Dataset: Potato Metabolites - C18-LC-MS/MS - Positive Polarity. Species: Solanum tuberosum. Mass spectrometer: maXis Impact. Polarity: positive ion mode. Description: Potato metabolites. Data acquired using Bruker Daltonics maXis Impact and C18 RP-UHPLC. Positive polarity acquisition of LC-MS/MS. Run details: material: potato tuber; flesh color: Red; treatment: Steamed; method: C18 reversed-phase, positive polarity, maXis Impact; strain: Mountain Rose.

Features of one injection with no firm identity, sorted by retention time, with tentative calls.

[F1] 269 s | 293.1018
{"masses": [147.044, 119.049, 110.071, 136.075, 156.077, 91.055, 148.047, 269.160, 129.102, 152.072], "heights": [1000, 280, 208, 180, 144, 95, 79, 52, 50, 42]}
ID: Best ion formula, uncertain: C15H17O6+. A better scan would help confirm this.
Peak assignments: 91.055 C7H7+; 119.049 C8H7O+ (loss of C7H10O5); 147.044 C9H7O2+ (loss of C6H10O4)

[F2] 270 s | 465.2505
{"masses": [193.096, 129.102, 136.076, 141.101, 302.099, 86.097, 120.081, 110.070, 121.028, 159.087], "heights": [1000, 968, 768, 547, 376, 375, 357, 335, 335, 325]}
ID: By mass alone: 110.070 C5H8N3+, 86.097 C5H12N+. Often a marker: 110.070 (histidine immonium), 86.097 (leucine or isoleucine immonium); isomers are possible.

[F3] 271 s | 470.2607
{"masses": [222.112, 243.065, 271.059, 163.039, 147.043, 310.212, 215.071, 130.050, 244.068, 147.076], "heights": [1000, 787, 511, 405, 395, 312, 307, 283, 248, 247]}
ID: By mass alone: 147.076 C5H11N2O3+, 130.050 C5H8NO3+.

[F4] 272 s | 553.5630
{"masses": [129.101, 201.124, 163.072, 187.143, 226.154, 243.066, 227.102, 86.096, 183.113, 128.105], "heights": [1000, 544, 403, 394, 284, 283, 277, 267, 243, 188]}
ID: By mass alone: 86.096 C5H12N+. Often a marker: 86.096 (leucine or isoleucine immonium); isomers are possible.

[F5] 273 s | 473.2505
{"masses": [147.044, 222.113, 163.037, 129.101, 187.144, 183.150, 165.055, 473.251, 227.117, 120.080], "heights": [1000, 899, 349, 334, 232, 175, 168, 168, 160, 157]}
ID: Unknown.

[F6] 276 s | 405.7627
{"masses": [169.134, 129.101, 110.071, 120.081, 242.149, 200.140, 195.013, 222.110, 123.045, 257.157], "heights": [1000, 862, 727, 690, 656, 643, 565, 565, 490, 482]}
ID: By mass alone: 169.134 C9H17N2O+.

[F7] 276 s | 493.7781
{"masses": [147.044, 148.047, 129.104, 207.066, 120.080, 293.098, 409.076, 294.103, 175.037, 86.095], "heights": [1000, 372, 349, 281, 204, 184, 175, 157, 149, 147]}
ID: By mass alone: 86.095 C5H12N+.

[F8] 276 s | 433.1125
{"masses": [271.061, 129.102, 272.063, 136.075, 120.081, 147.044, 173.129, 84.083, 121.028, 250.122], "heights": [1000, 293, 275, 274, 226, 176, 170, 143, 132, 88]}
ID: Neutral losses: C6H10O5 to 271.061.

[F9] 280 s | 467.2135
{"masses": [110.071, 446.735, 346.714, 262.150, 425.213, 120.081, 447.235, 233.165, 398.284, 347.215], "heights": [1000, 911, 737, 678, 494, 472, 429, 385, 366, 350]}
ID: Ion C21H31N4O8+, likely [M+H]+ of C21H30N4O8; structure open. Likely class: Polypeptides. A better scan would help confirm this.
Chance of each structure for C21H30N4O8 [M+H]+: 13% CC(C)C(NC(=O)C(N)CC(=O)O)C(=O)NC(CO)C(=O)NC(Cc1ccccc1)C(=O)O (in silico); 87% none of these
Peak assignments: 110.071 C5H8N3+; 233.165 C14H21N2O+; 425.213 C20H31N3O7+•

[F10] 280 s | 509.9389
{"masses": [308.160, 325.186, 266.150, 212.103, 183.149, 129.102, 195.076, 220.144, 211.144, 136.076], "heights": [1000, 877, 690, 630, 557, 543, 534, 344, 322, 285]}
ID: By mass alone: 136.076 C8H10NO+. Often a marker: 136.076 (tyrosine immonium); isomers are possible.

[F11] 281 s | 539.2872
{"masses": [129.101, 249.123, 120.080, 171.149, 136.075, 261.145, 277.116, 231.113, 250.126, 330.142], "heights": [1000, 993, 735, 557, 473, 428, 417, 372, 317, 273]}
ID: No annotation.

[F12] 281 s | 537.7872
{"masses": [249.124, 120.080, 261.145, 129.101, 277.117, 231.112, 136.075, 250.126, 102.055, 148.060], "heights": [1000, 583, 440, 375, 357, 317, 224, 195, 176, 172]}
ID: By mass alone: 102.055 C4H8NO2+.

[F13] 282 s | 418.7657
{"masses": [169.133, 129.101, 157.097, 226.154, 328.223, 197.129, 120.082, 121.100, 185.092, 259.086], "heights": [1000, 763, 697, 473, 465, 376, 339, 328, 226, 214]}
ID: No annotation.

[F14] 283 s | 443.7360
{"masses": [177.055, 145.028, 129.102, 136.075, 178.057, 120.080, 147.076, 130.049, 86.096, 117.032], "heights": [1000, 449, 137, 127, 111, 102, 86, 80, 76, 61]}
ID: By mass alone: 147.076 C5H11N2O3+, 130.049 C5H8NO3+, 86.096 C5H12N+.

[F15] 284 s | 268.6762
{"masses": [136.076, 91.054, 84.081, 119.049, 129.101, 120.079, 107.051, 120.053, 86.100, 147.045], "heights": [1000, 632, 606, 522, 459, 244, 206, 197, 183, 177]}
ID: No annotation.

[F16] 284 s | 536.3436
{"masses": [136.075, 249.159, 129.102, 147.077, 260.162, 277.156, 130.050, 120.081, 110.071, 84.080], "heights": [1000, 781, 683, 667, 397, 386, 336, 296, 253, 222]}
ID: Ion C27H46N5O6+, likely [M+H]+ of C27H45N5O6; structure open. A better scan would help confirm this.
Peak assignments: 84.080 C5H10N+; 110.071 C5H8N3+; 130.050 C5H8NO3+; 136.075 C8H10NO+; 147.077 C5H11N2O3+; 249.159 C14H21N2O2+; 277.156 C18H19N3+•

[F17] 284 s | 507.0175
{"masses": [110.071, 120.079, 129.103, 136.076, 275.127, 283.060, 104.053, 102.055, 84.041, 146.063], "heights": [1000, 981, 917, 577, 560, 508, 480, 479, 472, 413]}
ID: By mass alone: 136.076 C8H10NO+, 110.071 C5H8N3+, 102.055 C4H8NO2+. Often a marker: 136.076 (tyrosine immonium), 110.071 (histidine immonium); isomers are possible.

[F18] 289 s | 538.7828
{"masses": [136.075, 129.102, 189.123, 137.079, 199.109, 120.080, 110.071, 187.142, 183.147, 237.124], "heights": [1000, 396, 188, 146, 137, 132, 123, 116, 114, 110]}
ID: By mass alone: 110.071 C5H8N3+.

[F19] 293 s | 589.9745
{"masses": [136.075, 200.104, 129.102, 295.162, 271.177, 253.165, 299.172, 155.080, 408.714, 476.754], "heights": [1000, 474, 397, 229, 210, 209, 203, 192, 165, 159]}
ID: Unassigned.

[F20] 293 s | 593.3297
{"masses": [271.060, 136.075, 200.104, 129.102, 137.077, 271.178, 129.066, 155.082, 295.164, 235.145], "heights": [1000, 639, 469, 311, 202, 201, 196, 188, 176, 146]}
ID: By mass alone: 129.066 C5H9N2O2+.

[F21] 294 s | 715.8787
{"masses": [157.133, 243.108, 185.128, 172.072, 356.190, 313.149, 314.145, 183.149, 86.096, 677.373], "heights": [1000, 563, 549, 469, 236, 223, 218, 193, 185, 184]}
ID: By mass alone: 157.133 C8H17N2O+, 86.096 C5H12N+. Often a marker: 86.096 (leucine or isoleucine immonium); isomers are possible.

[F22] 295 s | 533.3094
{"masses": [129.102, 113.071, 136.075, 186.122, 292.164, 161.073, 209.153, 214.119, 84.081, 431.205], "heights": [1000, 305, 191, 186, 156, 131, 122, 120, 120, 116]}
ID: By mass alone: 113.071 C5H9N2O+, 84.081 C5H10N+.

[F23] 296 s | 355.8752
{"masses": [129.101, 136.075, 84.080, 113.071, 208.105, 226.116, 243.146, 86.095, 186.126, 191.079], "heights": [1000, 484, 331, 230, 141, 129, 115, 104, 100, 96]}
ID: By mass alone: 113.071 C5H9N2O+, 84.080 C5H10N+. Often a marker: 84.080 (lysine or pipecolate immonium); isomers are possible.

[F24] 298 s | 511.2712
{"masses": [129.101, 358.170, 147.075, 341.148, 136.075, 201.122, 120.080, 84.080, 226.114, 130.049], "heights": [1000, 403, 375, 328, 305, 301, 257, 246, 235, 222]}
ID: By mass alone: 84.080 C5H10N+. Often a marker: 84.080 (lysine or pipecolate immonium); isomers are possible.

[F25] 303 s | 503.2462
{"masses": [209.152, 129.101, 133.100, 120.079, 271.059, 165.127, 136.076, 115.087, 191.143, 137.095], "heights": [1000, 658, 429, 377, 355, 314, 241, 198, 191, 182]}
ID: By mass alone: 136.076 C8H10NO+, 115.087 C5H11N2O+. Often a marker: 136.076 (tyrosine immonium); isomers are possible.

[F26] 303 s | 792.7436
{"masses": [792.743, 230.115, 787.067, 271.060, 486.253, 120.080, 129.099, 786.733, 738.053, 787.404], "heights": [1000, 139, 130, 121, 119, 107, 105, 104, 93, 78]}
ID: Best ion formula, uncertain: C50H98NO5+.

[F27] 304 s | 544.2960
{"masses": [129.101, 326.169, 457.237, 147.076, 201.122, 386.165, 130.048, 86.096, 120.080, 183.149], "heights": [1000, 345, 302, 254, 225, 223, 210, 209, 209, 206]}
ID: By mass alone: 147.076 C5H11N2O3+, 86.096 C5H12N+. Often a marker: 86.096 (leucine or isoleucine immonium); isomers are possible.

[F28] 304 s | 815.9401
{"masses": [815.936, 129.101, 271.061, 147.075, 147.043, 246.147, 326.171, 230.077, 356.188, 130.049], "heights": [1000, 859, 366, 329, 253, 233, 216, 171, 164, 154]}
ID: By mass alone: 147.075 C5H11N2O3+, 130.049 C5H8NO3+.

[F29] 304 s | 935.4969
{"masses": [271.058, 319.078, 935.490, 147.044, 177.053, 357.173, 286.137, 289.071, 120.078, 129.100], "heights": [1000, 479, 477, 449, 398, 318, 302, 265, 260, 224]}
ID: Not annotated.

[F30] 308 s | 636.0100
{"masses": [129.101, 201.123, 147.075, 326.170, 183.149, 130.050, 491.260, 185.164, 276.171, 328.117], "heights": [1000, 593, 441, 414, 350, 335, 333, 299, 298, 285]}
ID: By mass alone: 130.050 C5H8NO3+.

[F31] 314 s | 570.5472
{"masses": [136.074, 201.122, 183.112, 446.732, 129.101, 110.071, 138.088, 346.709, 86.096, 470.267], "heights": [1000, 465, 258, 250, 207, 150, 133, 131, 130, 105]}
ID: By mass alone: 110.071 C5H8N3+, 86.096 C5H12N+. Often a marker: 110.071 (histidine immonium); isomers are possible.

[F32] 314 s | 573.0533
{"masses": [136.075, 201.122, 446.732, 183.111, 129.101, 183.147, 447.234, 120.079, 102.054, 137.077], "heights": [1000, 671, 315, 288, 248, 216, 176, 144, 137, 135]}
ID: No annotation.

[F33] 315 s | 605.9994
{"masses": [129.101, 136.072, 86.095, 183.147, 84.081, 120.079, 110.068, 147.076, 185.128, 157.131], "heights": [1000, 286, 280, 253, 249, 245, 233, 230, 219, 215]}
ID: By mass alone: 147.076 C5H11N2O3+, 84.081 C5H10N+. Often a marker: 84.081 (lysine or pipecolate immonium); isomers are possible.

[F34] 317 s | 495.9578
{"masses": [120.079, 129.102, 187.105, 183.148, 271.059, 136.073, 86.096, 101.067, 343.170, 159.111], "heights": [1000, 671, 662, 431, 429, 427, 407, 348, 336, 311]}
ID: By mass alone: 86.096 C5H12N+. Often a marker: 86.096 (leucine or isoleucine immonium); isomers are possible.
